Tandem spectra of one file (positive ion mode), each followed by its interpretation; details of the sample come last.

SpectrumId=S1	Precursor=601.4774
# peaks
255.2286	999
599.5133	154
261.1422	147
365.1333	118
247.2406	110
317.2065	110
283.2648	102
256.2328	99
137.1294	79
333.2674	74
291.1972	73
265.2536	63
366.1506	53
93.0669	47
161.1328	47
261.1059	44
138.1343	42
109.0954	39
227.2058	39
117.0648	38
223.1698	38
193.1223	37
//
Best ion formula, uncertain: C38H65O5+. This scan alone may not settle the call. Much of the strong signal is not assigned to this ion. It comes off at 12.7 min.

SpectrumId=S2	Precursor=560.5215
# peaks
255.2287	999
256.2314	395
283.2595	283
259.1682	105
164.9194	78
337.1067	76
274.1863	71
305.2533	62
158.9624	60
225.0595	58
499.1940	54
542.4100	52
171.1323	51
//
Best ion formula, uncertain: C33H70NO5+. This scan alone may not settle the call. Much of the strong signal is not assigned to this ion. It comes off at 12.8 min.

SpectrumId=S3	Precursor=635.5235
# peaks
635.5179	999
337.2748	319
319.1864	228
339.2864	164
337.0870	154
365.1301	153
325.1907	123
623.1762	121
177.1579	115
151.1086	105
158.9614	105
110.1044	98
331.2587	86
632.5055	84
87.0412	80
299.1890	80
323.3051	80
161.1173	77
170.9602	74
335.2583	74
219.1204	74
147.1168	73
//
Small ions: 161.1173 C8H17O3+, 147.1168 C11H15+. No formula scored well. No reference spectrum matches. It comes off at 12.8 min.

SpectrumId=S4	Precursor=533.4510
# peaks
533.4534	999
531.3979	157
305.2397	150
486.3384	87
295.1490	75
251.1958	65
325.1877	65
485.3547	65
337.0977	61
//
Ion formula C32H62NaO4+; adduct and structure open. Another ion of the same compound would help confirm this. It comes off at 12.8 min.

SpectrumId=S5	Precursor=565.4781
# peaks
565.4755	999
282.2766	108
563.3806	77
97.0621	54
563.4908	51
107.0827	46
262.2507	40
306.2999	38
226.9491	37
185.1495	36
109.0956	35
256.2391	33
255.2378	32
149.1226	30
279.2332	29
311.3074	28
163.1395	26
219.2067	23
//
Best ion formula, uncertain: C33H66NaO5+. Another ion of the same compound would help confirm this. It comes off at 12.8 min.

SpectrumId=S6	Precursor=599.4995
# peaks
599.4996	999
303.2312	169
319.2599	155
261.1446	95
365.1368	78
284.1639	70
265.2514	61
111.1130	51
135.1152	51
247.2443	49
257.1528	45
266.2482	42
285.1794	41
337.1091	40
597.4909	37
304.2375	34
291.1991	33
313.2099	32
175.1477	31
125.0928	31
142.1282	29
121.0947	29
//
Best ion formula, uncertain: C37H68NaO4+. Another ion of the same compound would help confirm this. It comes off at 12.9 min.

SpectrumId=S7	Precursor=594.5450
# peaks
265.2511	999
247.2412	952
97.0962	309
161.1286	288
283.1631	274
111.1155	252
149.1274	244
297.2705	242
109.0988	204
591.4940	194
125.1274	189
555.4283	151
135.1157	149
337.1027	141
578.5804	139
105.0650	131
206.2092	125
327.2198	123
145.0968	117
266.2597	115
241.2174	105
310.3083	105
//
Likely formula C37H68O4 ([M+NH4]+, ion C37H72NO4+). Much of the strong signal is not assigned to this ion. It comes off at 12.9 min.

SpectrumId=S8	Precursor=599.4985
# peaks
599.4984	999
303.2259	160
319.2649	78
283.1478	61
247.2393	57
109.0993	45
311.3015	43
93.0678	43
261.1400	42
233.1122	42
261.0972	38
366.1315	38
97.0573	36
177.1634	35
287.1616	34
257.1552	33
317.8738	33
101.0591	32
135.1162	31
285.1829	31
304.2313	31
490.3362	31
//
Best ion formula, uncertain: C37H68NaO4+. Another ion of the same compound would help confirm this. It comes off at 12.9 min.

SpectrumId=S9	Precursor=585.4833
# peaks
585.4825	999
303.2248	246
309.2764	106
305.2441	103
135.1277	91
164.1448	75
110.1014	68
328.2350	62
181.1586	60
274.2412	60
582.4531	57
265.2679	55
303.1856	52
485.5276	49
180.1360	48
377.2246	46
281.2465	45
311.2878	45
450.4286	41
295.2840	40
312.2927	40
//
Best ion formula, uncertain: C36H66NaO4+. This scan alone may not settle the call. It comes off at 12.9 min.

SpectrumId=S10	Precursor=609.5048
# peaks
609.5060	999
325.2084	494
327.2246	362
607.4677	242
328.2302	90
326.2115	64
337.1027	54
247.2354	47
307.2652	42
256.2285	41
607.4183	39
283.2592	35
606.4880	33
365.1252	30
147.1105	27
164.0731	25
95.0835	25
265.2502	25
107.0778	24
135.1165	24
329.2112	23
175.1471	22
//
Best ion formula, uncertain: C37H69O6+. This scan alone may not settle the call. It comes off at 12.9 min.

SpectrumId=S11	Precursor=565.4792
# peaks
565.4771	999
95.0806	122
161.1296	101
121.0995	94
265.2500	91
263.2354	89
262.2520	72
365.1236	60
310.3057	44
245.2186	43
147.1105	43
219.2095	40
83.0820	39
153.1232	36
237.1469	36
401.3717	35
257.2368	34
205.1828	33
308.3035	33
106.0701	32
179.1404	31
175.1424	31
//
Ion formula C33H66NaO5+; adduct and structure open. Another ion of the same compound would help confirm this. It comes off at 12.9 min.

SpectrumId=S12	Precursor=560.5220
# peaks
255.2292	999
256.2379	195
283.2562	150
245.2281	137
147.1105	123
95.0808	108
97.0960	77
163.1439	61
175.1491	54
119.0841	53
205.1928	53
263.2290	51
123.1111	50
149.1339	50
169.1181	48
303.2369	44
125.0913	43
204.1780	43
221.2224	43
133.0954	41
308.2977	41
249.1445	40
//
Ion formula C33H70NO5+; adduct and structure open. This scan alone may not settle the call. Much of the strong signal is not assigned to this ion. It comes off at 13.0 min.

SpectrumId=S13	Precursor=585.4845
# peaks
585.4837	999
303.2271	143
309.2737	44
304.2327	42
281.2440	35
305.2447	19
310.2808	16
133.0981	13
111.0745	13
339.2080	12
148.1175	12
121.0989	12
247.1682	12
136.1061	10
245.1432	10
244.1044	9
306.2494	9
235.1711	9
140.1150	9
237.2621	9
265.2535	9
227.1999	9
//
Best ion formula, uncertain: C36H66NaO4+. Estimated probability 0.53. It comes off at 13.0 min.
Fragment ions: 227.1999: C14H27O2+; 247.1682: C16H23O2+; 281.2440: C16H34NaO2+; 303.2271: C18H32NaO2+; 305.2447: C18H34NaO2+; 585.4837: C36H66NaO4+ (precursor)

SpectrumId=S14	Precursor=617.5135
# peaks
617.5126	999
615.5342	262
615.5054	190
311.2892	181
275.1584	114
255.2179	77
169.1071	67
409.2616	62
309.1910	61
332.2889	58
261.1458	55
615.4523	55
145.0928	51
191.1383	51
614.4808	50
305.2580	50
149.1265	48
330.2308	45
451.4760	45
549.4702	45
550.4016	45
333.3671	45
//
Best ion formula, uncertain: C39H69O5+. This scan alone may not settle the call. It comes off at 13.0 min.

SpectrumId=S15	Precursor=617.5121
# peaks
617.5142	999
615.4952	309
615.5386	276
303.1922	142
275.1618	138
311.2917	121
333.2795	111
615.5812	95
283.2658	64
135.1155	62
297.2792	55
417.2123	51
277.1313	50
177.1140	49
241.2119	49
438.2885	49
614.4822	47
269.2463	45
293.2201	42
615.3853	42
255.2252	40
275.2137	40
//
Best ion formula, uncertain: C39H69O5+. This scan alone may not settle the call. It comes off at 13.0 min.

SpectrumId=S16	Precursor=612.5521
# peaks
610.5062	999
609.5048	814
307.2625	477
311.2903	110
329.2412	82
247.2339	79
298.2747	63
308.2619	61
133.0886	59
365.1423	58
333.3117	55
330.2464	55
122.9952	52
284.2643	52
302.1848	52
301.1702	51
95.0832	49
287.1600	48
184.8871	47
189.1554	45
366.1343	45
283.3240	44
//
Best ion formula, uncertain: C37H74NO5+. This scan alone may not settle the call. Much of the strong signal is not assigned to this ion. It comes off at 13.0 min.

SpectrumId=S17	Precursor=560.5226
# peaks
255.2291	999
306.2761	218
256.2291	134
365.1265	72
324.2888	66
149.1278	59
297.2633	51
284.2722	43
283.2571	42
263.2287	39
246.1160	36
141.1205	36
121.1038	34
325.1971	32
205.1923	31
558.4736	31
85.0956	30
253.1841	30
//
Best ion formula, uncertain: C33H70NO5+. This scan alone may not settle the call. Much of the strong signal is not assigned to this ion. It comes off at 13.1 min.

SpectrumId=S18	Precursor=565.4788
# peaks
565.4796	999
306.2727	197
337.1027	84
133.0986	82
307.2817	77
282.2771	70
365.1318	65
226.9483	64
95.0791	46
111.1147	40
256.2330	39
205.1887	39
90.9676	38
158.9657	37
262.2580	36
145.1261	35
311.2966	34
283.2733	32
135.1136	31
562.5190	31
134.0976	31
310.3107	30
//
Best ion formula, uncertain: C33H66NaO5+. Another ion of the same compound would help confirm this. It comes off at 13.1 min.

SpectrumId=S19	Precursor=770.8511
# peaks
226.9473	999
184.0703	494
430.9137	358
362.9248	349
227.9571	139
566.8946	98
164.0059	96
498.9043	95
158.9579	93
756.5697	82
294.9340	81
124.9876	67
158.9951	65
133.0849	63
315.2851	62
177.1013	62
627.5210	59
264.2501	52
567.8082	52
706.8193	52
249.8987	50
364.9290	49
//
Probably not a sample metabolite as such: salt cluster ion, C11H7O18F6Na10+. This scan alone may not settle the call. Estimated probability 0.88. It comes off at 13.3 min.

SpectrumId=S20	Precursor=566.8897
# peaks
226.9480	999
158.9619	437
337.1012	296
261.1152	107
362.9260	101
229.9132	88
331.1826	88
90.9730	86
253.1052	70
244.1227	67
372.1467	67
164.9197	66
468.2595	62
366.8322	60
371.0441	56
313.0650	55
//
Reads as inorganic or metal-containing ion. Estimated probability 0.80. It comes off at 13.3 min.

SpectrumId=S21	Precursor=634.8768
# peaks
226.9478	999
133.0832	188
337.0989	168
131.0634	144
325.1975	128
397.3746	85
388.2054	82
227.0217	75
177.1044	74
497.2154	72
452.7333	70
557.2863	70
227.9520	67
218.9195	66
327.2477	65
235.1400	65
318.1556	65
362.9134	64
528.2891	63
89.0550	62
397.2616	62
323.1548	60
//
Reads as inorganic or metal-containing ion. This scan alone may not settle the call. Estimated probability 0.78. It comes off at 13.3 min.

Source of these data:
Organism or sample type: Homo sapiens
Mass spectrometer: maXis
Study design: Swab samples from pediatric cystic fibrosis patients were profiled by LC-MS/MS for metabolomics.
Clinical group: pediatric cystic fibrosis
Method: maXis LC-MS/MS
Title: Pediatric CF samples
MassIVE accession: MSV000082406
